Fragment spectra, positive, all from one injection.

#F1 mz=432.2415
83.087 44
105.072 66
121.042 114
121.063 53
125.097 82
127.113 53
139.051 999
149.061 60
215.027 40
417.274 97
The ion is C24H34NO6+. This scan alone may not settle the call. Some main peaks are unassigned, so the spectrum may be mixed. Retention time: 5.4 min.

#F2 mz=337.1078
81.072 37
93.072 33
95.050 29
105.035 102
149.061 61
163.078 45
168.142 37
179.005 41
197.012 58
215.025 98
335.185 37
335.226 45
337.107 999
Assigned ions: 149.061 C9H9O2+, 105.035 C7H5O+. Likely Diethylene glycol dibenzoate, O=C(OCCOCCOC(=O)c1ccccc1)c1ccccc1 or a close isomer (C18H18O5, [M+Na]+). Retention time: 5.4 min.

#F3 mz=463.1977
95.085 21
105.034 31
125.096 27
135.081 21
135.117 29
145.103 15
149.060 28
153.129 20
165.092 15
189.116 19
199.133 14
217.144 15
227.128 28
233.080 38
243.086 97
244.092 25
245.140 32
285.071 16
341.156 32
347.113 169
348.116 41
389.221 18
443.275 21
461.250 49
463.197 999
Tentative composition C22H32NaO9+. This scan alone may not settle the call. (p = 0.79). Retention time: 5.4 min.

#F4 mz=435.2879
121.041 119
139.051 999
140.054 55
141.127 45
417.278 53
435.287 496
Peaks explained: 417.278 C24H37N2O4+, 139.051 C6H7N2O2+, 121.041 C6H5N2O+. Likely formula C24H38N2O5 ([M+H]+, ion C24H39N2O5+). (p = 0.80). Retention time: 5.5 min.
Candidates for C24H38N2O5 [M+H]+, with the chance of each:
- O=C(O)CCCCCCCCCCCCCCCCC(=O)Nc1ncccc1C(=O)O (in silico): 0.11
- not listed: 0.89

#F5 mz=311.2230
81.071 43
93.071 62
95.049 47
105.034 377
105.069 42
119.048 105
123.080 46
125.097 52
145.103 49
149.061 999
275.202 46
The ion is C18H31O4+. This scan alone may not settle the call. (p = 0.96). Retention time: 5.5 min.

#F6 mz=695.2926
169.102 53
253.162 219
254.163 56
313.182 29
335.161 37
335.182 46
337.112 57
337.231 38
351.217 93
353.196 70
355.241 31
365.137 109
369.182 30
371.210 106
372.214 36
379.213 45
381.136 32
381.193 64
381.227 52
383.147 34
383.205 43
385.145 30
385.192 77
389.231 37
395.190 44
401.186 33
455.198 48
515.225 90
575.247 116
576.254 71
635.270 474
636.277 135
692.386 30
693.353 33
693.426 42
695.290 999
Mass differences fit C2H4O2 to 635.270, C6H12O6 to 515.225. Likely formula C32H48O15 ([M+Na]+, ion C32H48NaO15+). This scan alone may not settle the call. (p = 0.72). Retention time: 5.5 min.

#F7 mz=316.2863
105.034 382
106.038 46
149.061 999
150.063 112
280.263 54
Tentative composition C18H38NO3+. Retention time: 5.5 min.

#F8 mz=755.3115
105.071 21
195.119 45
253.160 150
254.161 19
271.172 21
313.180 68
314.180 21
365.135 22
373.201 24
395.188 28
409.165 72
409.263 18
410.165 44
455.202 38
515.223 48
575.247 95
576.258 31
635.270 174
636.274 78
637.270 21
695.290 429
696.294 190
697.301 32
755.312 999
Mass differences fit C2H4O2 to 695.290, C6H12O6 to 575.247. Peaks explained: 515.223 C26H36NaO9+, 253.160 C18H21O+. Tentative composition C34H52NaO17+. (p = 0.67). Retention time: 5.5 min.

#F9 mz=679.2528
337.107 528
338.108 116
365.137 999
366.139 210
Ranked ion formulas (unconfirmed): C40H39O10+ (89% of fragment height). Retention time: 5.5 min.

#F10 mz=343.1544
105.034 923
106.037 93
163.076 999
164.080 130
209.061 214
Assigned ions: 209.061 C14H9O2+, 163.076 C10H11O2+, 105.034 C7H5O+. Tentatively Di(propylene glycol) dibenzoate, CC(COCC(C)OC(=O)c1ccccc1)OC(=O)c1ccccc1 (C20H22O5, [M+H]+). Likely class: Benzene and substituted derivatives. (p = 0.59). Retention time: 5.6 min.
Candidates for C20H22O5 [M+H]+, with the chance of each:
- Di(propylene glycol) dibenzoate, CC(COCC(C)OC(=O)c1ccccc1)OC(=O)c1ccccc1: 0.59
- 2-(2-benzoyloxypropoxy)propyl benzoate, CC(COC(=O)c1ccccc1)OCC(C)OC(=O)c1ccccc1: 0.11
- 3-(3-benzoyloxypropoxy)propyl benzoate, O=C(OCCCOCCCOC(=O)c1ccccc1)c1ccccc1: 0.10
- 2-(1-benzoyloxypropan-2-yloxy)propyl benzoate, CC(COC(=O)c1ccccc1)OC(C)COC(=O)c1ccccc1: 0.09
- not listed: 0.11

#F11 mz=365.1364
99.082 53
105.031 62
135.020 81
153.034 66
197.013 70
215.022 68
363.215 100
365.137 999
The ion is C20H22NaO5+. Likely class: Benzene and substituted derivatives. Another ion of the same compound would help confirm this. (p = 0.98). Retention time: 5.6 min.

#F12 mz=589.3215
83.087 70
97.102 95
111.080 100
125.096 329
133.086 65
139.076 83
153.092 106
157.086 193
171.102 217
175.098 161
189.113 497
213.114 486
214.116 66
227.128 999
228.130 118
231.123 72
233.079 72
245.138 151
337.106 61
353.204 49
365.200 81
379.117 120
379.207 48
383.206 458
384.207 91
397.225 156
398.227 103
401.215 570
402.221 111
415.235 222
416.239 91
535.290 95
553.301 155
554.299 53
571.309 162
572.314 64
Mass differences fit H2O to 571.309, 2 H2O to 553.301. Fragments: 401.215 C20H33O8+, 227.128 C12H19O4+, 189.113 C9H17O4+. Tentative composition C29H49O12+. Retention time: 5.6 min.

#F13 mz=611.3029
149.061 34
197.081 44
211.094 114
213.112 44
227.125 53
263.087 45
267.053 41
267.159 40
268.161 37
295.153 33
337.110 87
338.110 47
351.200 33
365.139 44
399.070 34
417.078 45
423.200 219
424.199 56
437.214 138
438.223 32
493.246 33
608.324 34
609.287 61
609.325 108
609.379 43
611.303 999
Tentative composition C29H48NaO12+. Retention time: 5.7 min.

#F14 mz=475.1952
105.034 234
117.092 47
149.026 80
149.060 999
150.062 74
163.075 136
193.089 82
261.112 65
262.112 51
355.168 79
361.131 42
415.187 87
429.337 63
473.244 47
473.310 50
Likely formula C25H30O9 ([M+H]+, ion C25H31O9+). Likely class: Benzene and substituted derivatives. Another ion of the same compound would help confirm this. (p = 0.86). Retention time: 5.7 min.

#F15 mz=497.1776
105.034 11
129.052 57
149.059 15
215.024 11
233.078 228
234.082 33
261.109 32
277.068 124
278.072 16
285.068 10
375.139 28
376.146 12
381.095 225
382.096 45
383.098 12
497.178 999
Fragments: 381.095 C19H18NaO7+, 261.109 C13H18NaO4+, 233.078 C11H14NaO4+, 129.052 C4H10NaO3+. Likely formula C25H30O9 ([M+Na]+, ion C25H30NaO9+). Likely class: Benzene and substituted derivatives. (p = 0.89). Retention time: 5.7 min.

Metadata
Organism: Homo sapiens
Acquired on: maXis
Preparation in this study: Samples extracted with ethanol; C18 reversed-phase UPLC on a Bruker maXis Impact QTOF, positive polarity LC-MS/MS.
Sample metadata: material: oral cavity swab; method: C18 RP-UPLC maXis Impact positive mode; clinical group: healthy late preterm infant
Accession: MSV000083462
